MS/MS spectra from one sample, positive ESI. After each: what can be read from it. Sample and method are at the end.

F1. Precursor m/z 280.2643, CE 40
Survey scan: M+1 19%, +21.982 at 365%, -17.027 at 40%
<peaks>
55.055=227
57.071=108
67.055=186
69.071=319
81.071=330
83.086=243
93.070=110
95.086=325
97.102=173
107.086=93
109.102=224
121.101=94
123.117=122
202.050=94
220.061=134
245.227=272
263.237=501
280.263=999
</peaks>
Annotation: The ion is C18H34NO+. Class: Fatty Acyls. (p = 1.00). Elutes at 634 s.
Assigned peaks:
- 280.263: precursor
- 263.237: C18H31O+ loss of NH3
- 245.227: C18H29+ loss of H2O + NH3
- 123.117: C9H15+ loss of C9H19NO
- 121.101: C9H13+ loss of C9H21NO
- 109.102: C8H13+ loss of C10H21NO
- 107.086: C8H11+ loss of C10H23NO
- 97.102: C7H13+ loss of C11H21NO
- 95.086: C7H11+ loss of C11H23NO
- 93.070: C7H9+ loss of C11H25NO
- 83.086: C6H11+ loss of C12H23NO
- 81.071: C6H9+ loss of C12H25NO
- 69.071: C5H9+
- 67.055: C5H7+
- 57.071: C4H9+
- 55.055: C4H7+

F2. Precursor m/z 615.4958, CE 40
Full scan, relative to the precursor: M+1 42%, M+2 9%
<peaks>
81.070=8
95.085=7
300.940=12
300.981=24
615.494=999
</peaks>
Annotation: The ion is C37H68NaO5+. A better scan would help confirm this. Elutes at 636 s.

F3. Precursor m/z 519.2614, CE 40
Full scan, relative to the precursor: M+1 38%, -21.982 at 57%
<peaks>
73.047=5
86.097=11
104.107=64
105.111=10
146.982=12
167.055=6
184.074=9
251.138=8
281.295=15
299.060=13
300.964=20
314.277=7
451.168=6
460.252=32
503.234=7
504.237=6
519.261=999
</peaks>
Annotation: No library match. No confident formula. Small ions: 104.107 C5H14NO+, 86.097 C5H12N+. Elutes at 637 s.

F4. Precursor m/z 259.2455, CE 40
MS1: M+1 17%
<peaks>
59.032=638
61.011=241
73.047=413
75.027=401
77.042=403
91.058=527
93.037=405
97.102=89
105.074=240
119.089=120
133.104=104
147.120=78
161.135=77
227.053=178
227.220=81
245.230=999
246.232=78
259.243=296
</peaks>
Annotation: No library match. No confident formula. Elutes at 634 s.

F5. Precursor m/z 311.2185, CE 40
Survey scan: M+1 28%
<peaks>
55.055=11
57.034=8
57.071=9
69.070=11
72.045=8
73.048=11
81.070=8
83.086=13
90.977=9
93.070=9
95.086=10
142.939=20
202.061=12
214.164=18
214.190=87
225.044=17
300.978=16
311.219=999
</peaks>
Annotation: Ion formula probably C16H32NaO4+. A better scan would help confirm this. Elutes at 633 s.

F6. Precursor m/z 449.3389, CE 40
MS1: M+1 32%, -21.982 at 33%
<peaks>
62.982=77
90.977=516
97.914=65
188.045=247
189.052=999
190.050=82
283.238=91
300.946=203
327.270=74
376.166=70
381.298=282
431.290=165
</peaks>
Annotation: The ion is C29H46NaO2+. This ion alone may not settle the call. Elutes at 636 s.

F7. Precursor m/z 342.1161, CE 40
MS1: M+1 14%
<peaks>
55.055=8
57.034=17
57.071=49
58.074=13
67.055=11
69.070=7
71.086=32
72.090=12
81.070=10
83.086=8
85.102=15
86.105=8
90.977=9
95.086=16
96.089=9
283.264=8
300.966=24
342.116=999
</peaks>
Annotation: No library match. No confident formula. Small ions: 95.086 C7H11+, 85.102 C6H13+, 83.086 C6H11+, 81.070 C6H9+, 71.086 C5H11+, 69.070 C5H9+, 67.055 C5H7+, 57.071 C4H9+, 55.055 C4H7+. Elutes at 638 s.

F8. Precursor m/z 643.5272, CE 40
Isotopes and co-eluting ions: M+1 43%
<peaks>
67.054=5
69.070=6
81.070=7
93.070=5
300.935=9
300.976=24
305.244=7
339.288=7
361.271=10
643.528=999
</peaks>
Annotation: The ion is C39H72NaO5+. Elutes at 634 s.

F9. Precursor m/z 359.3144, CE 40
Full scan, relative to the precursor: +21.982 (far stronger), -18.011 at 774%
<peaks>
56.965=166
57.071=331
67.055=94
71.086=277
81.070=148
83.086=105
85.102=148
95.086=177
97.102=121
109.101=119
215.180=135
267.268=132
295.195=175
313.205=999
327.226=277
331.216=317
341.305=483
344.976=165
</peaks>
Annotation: The ion is C21H43O4+. Much of the strong signal is not assigned to this ion. Elutes at 634 s.

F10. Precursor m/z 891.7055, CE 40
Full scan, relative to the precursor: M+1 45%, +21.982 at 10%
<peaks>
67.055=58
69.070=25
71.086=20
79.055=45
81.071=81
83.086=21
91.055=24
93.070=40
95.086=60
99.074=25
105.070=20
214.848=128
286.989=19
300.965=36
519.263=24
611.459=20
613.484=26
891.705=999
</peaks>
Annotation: Ion formula probably C55H96NaO7+. A better scan would help confirm this. (p = 0.76). Elutes at 637 s.
Assigned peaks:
- 891.705: precursor
- 105.070: C8H9+
- 95.086: C7H11+
- 93.070: C7H9+
- 91.055: C7H7+
- 83.086: C6H11+
- 81.071: C6H9+
- 79.055: C6H7+
- 71.086: C5H11+
- 69.070: C5H9+
- 67.055: C5H7+

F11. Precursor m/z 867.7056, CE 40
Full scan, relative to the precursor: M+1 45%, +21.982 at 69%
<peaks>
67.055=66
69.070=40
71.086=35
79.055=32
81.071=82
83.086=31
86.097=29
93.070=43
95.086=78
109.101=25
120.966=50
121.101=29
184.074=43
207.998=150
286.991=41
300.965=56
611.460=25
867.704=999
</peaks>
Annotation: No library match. No confident formula. Small ions: 121.101 C9H13+, 109.101 C8H13+, 95.086 C7H11+, 93.070 C7H9+, 86.097 C5H12N+, 83.086 C6H11+, 81.071 C6H9+, 79.055 C6H7+, 71.086 C5H11+, 69.070 C5H9+, 67.055 C5H7+. Elutes at 637 s.

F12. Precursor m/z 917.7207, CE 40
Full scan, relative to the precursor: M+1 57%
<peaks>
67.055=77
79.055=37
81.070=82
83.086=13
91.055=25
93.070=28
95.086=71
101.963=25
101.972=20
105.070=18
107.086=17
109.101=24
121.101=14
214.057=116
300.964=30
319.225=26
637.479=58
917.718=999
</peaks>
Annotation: The ion is C57H98NaO7+. (p = 0.91). Elutes at 633 s.
Assigned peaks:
- 917.718: precursor
- 319.225: C18H32NaO3+
- 121.101: C9H13+
- 109.101: C8H13+
- 107.086: C8H11+
- 105.070: C8H9+
- 95.086: C7H11+
- 93.070: C7H9+
- 91.055: C7H7+
- 83.086: C6H11+
- 81.070: C6H9+
- 79.055: C6H7+
- 67.055: C5H7+

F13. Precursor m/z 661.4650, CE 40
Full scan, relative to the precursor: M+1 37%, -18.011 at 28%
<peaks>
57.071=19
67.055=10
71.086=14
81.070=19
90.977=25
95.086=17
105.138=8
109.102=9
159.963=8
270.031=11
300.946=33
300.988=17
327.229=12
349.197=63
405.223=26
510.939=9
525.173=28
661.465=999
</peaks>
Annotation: Ion C37H66NaO8+, likely [M+Na]+ of C37H66O8; structure open. Elutes at 636 s.

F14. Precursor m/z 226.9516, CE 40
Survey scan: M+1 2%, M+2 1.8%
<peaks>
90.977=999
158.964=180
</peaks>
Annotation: Likely salt cluster ion: C3HO4F3Na3+. (p = 0.97). Elutes at 637 s.

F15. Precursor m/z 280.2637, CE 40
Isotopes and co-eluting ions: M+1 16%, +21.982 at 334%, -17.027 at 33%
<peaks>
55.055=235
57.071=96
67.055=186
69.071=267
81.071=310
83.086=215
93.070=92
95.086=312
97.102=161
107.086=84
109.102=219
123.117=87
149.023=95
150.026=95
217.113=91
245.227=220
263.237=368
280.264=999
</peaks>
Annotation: The ion is C18H34NO+. Class: Fatty Acyls. (p = 1.00). Elutes at 637 s.
Assigned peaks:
- 280.264: precursor
- 263.237: C18H31O+ loss of NH3
- 245.227: C18H29+ loss of H2O + NH3
- 123.117: C9H15+ loss of C9H19NO
- 109.102: C8H13+ loss of C10H21NO
- 107.086: C8H11+ loss of C10H23NO
- 97.102: C7H13+ loss of C11H21NO
- 95.086: C7H11+ loss of C11H23NO
- 93.070: C7H9+ loss of C11H25NO
- 83.086: C6H11+ loss of C12H23NO
- 81.071: C6H9+ loss of C12H25NO
- 69.071: C5H9+
- 67.055: C5H7+
- 57.071: C4H9+
- 55.055: C4H7+

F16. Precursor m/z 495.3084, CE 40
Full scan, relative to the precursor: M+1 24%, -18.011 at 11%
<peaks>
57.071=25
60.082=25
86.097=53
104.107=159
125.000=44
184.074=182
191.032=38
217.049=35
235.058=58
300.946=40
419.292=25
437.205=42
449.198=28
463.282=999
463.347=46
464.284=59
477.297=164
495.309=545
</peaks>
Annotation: Ion formula probably C29H44NaO5+. (p = 0.51). Elutes at 636 s.
Assigned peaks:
- 495.309: precursor
- 477.297: C29H42NaO4+ loss of H2O
- 463.282: C28H40NaO4+ loss of CH4O
- 235.058: C10H12NaO5+
- 184.074: C9H12O4+•

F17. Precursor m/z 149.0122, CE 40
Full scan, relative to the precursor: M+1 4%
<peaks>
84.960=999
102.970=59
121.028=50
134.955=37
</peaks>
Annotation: Likely calcium adduct ion: CaC3H9O4+. (p = 0.56). Elutes at 636 s.

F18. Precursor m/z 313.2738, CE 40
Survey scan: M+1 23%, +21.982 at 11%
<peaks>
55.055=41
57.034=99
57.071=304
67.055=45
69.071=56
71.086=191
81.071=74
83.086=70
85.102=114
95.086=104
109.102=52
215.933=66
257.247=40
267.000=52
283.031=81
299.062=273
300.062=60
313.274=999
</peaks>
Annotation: Likely the lipid MG 16:0 (C19H38O4, [M+H-H2O]+). (p = 0.74). Elutes at 638 s.
Assigned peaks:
- 313.274: precursor
- 109.102: C8H13+
- 95.086: C7H11+
- 85.102: C6H13+
- 83.086: C6H11+
- 81.071: C6H9+
- 71.086: C5H11+
- 69.071: C5H9+
- 67.055: C5H7+
- 57.071: C4H9+
- 57.034: C3H5O+
- 55.055: C4H7+

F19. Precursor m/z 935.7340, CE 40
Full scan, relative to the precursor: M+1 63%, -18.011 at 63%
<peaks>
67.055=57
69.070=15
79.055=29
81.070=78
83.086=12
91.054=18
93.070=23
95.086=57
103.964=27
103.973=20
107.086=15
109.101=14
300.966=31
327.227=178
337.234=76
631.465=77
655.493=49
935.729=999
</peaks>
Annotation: Ion formula probably C57H100NaO8+. Elutes at 636 s.

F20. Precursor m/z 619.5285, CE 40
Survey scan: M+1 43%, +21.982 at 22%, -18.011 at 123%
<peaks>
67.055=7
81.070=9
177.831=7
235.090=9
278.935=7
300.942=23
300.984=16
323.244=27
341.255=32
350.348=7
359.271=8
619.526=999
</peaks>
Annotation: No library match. No confident formula. Small ions: 81.070 C6H9+, 67.055 C5H7+. Elutes at 636 s.

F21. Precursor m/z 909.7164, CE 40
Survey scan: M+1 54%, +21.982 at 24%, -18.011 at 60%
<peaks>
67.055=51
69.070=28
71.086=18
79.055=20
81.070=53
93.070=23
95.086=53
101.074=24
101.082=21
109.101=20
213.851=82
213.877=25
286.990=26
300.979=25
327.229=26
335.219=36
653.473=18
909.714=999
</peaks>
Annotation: Ion formula probably C55H98NaO8+. (p = 0.81). Elutes at 636 s.
Assigned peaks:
- 909.714: precursor
- 335.219: C18H32NaO4+
- 109.101: C8H13+
- 95.086: C7H11+
- 93.070: C7H9+
- 81.070: C6H9+
- 79.055: C6H7+
- 71.086: C5H11+
- 69.070: C5H9+
- 67.055: C5H7+

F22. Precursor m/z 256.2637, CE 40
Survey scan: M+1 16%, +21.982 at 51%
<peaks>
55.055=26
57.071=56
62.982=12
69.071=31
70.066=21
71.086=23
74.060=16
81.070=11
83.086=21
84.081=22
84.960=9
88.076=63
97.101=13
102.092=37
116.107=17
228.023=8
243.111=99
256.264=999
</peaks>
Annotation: Likely Palmitamide, CCCCCCCCCCCCCCCC(N)=O or a close isomer (C16H33NO, [M+H]+). Class: Fatty Acyls. (p = 0.82). Elutes at 637 s.
Assigned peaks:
- 256.264: precursor
- 116.107: C6H14NO+ loss of C10H20
- 102.092: C5H12NO+ loss of C11H22
- 97.101: C7H13+ loss of C9H21NO
- 88.076: C4H10NO+ loss of C12H24
- 84.081: C5H10N+ loss of C11H24O
- 83.086: C6H11+ loss of C10H23NO
- 81.070: C6H9+ loss of C10H25NO
- 74.060: C3H8NO+ loss of C13H26
- 71.086: C5H11+ loss of C11H23NO
- 70.066: C4H8N+ loss of C12H26O
- 69.071: C5H9+ loss of C11H25NO
- 57.071: C4H9+ loss of C12H25NO
- 55.055: C4H7+
Possible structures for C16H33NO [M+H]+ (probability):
- Palmitamide, CCCCCCCCCCCCCCCC(N)=O: 0.82
- something else: 0.18

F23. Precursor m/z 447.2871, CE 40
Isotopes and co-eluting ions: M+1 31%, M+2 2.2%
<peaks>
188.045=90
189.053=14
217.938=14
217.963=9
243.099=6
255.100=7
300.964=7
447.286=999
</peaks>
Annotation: Ion C28H40NaO3+, likely [M+Na]+ of C28H40O3; structure open. Class: Prenol lipids. (p = 0.81). Elutes at 637 s.
Assigned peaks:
- 447.286: precursor
- 255.100: C14H16NaO3+ loss of C14H24
- 243.099: C13H16NaO3+
- 189.053: C9H10NaO3+
- 188.045: C9H9NaO3+•
Possible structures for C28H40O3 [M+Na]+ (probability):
- COC1=CC(=O)C(C)=C(CC=C(C)CCC=C(C)CCC=C(C)CCC=C(C)C)C1=O: 0.26
- something else: 0.74

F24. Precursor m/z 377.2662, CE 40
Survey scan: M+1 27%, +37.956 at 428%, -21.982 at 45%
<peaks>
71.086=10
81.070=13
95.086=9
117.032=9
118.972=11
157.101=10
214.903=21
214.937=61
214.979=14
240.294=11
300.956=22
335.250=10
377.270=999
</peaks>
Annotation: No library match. No confident formula. Small ions: 95.086 C7H11+, 81.070 C6H9+, 71.086 C5H11+. Elutes at 635 s.

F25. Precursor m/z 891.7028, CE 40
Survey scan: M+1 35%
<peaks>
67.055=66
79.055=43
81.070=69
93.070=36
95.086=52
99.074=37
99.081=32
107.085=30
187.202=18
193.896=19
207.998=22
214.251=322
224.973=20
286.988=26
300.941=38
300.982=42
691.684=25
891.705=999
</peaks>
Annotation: Ion formula probably C55H96NaO7+. A better scan would help confirm this. Elutes at 633 s.

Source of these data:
Organism or sample type: Triticum aestivum
MS platform: Thermo Q Exactive HF-X Orbitrap
Method: positive polarity, C18
Strain: Zhoumai 22
Extract: 80% methanol
Material: grain
Sample: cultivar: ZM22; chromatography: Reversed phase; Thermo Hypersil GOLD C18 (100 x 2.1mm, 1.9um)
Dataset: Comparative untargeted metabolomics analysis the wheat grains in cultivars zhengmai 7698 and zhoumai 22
